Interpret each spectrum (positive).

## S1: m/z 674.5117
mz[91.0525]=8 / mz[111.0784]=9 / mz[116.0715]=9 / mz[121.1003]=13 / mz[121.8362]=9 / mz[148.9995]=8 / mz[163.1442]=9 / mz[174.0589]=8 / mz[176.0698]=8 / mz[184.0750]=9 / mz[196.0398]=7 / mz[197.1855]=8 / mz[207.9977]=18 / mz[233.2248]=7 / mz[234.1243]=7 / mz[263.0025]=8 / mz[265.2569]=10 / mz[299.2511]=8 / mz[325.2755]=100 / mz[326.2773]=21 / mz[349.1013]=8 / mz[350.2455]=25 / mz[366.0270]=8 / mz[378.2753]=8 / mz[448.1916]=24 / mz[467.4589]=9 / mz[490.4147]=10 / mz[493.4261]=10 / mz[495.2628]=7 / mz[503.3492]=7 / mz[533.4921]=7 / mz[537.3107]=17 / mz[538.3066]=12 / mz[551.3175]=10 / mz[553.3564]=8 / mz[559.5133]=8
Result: Tentative composition C37H73NO7P+. A better scan would help confirm this. Confidence 0.73. Retention time: 9.6 min.
Fragment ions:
- 533.4921: C35H65O3+ (C2H8NO4P lost)
- 503.3492: C27H52O6P+ (C10H21NO lost)
- 467.4589: C34H59+
- 378.2753: C19H41NO4P+
- 234.1243: C10H21NO3P+
- 233.2248: C17H29+
- 184.0750: C12H10NO+
- 176.0698: C10H10NO2+
- 148.9995: C4H6O4P+
- 121.1003: C9H13+
- 116.0715: C5H10NO2+

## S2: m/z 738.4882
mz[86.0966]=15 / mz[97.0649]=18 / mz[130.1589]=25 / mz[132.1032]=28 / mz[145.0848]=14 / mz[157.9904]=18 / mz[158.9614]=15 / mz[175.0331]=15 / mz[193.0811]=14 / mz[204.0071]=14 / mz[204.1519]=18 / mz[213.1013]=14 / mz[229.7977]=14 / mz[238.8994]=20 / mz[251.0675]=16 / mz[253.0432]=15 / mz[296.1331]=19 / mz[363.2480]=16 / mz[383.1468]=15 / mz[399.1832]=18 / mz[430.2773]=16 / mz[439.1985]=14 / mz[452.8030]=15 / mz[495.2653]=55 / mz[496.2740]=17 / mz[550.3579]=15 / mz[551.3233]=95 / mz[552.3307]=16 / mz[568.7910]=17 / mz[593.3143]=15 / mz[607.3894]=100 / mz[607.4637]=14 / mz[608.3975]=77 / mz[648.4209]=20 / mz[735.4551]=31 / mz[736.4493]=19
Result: Small ions: 130.1589 C8H20N+, 86.0966 C5H12N+. Retention time: 11.5 min.

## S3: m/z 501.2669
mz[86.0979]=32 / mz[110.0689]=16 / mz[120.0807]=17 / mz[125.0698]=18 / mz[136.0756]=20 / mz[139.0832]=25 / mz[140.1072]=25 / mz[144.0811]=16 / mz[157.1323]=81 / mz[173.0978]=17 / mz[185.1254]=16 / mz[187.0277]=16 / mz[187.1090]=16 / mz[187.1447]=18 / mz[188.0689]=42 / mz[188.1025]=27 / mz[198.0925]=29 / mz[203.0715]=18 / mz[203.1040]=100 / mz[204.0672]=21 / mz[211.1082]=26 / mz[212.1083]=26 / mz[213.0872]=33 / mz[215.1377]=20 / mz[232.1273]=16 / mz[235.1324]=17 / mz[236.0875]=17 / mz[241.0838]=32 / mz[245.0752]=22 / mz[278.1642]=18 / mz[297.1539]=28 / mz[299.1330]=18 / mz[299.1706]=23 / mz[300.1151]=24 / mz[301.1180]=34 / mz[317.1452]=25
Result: Small ions: 144.0811 C10H10N+, 120.0807 C8H10N+. Often a marker: 120.0807 (phenylalanine immonium); isomers are possible. Retention time: 2.2 min.

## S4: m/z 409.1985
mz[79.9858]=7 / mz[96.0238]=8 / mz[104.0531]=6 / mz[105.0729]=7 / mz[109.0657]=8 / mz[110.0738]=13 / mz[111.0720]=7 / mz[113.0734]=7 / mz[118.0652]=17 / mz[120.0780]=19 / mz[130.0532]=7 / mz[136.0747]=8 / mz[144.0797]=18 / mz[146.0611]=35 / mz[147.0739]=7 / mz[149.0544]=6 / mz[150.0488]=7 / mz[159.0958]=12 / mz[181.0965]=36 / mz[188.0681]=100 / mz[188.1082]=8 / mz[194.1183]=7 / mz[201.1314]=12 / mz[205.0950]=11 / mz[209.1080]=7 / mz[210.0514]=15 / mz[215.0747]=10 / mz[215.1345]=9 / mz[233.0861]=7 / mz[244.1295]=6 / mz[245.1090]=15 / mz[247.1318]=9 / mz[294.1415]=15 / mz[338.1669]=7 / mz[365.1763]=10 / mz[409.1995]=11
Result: Small ions: 118.0652 C8H8N+, 109.0657 C7H9O+. Retention time: 1.0 min.

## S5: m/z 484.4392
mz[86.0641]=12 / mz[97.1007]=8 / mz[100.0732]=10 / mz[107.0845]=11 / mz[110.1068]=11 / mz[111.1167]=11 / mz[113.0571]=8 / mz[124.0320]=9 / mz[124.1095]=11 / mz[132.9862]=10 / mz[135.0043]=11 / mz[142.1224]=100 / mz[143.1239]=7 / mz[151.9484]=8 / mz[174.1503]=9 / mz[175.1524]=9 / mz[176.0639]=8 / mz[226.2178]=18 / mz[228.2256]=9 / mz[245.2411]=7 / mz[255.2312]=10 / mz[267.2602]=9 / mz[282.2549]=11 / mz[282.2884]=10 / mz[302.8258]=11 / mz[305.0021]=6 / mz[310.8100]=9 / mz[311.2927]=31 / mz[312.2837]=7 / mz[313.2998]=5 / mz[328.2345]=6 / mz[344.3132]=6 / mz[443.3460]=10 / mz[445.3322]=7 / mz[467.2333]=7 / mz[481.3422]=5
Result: Tentative composition C29H58NO4+. A better scan would help confirm this. Confidence 0.75. Retention time: 11.1 min.
Fragment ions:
- 344.3132: C20H42NO3+ (C9H16O lost)
- 311.2927: C20H39O2+ (C9H19NO2 lost)
- 255.2312: C16H31O2+
- 142.1224: C8H16NO+
- 111.1167: C8H15+
- 107.0845: C8H11+
- 97.1007: C7H13+

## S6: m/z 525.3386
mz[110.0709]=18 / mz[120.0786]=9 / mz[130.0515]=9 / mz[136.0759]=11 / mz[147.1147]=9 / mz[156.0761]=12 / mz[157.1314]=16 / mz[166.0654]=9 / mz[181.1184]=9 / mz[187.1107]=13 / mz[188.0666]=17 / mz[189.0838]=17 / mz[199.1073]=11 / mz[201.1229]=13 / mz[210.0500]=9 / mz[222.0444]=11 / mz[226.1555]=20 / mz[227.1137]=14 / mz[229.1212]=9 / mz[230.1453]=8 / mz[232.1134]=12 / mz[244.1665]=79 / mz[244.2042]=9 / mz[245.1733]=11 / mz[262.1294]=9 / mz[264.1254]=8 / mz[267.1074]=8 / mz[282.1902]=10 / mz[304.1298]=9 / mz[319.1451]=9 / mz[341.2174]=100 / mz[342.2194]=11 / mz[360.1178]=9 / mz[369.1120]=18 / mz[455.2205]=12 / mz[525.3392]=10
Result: No confident match or formula. Retention time: 0.8 min.

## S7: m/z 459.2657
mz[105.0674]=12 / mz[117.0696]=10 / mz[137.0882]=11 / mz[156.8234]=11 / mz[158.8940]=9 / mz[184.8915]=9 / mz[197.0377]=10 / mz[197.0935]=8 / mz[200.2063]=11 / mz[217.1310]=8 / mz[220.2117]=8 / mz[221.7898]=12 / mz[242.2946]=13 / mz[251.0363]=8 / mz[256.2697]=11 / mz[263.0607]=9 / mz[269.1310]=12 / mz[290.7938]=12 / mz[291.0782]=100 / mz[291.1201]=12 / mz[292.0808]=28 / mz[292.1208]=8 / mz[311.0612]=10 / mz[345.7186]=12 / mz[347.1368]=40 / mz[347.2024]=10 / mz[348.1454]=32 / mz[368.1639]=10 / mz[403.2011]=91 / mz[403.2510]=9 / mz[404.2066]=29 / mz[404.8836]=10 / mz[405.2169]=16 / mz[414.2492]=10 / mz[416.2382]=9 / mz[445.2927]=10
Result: Precursor loses C4H8 to 403.2011. Small ions: 117.0696 C9H9+. Retention time: 9.2 min.

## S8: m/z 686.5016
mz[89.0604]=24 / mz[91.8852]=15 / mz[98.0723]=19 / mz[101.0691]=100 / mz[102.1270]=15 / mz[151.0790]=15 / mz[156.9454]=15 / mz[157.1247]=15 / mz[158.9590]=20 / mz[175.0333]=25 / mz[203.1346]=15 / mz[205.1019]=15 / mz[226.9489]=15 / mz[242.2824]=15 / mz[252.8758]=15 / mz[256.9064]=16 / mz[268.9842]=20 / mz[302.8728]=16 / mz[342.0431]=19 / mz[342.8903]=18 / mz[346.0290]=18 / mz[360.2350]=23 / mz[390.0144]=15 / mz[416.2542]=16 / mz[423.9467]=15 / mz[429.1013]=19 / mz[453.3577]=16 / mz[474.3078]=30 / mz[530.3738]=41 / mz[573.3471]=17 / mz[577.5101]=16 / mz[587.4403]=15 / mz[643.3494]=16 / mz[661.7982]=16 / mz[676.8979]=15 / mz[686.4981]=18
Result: Small ions: 102.1270 C6H16N+, 89.0604 C4H9O2+. Often a marker: 89.0604 (polyethylene glycol unit); isomers are possible. Retention time: 11.8 min.

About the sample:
Study organism: Homo sapiens
Acquired on: maXis
Preparation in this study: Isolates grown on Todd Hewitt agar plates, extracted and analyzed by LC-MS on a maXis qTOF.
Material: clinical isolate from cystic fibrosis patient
Medium: Todd Hewitt agar
Dataset: CF Strains Todd Hewitt Agar
MassIVE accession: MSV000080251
